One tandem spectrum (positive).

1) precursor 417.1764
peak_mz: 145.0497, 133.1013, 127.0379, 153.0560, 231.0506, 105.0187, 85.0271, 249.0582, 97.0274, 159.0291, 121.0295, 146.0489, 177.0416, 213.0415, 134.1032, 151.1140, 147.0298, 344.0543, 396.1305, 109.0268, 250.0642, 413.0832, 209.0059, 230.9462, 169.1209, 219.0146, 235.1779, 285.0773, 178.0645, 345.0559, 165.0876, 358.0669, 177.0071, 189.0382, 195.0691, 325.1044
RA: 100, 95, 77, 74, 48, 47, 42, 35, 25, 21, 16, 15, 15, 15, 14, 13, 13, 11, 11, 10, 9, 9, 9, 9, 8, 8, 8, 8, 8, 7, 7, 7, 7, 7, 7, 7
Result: C19H29O10+; most likely C19H28O10 as [M+H]+. No structure assigned. tR 2.4 min.
Assigned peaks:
97.0274 = C5H5O2+
105.0187 = C3H5O4+
121.0295 = C7H5O2+
127.0379 = C6H7O3+
133.1013 = C10H13+
145.0497 = C6H9O4+
147.0298 = C5H7O5+
153.0560 = C8H9O3+
159.0291 = C6H7O5+
189.0382 = C7H9O6+
213.0415 = C9H9O6+
219.0146 = C7H7O8+
231.0506 = C9H11O7+
285.0773 = C16H13O5+

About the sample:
Organism or sample type: Citrus sinensis
Instrument: maXis 4G
Preparation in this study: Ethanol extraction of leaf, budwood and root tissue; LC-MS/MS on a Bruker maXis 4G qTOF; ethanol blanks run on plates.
This injection: material: Budwood; extract: ethanol; strain: Parson Brown scion; genotype: rootstock Sour Orange; health: Sick; disease rating: 4; setting: orchard grove
Title: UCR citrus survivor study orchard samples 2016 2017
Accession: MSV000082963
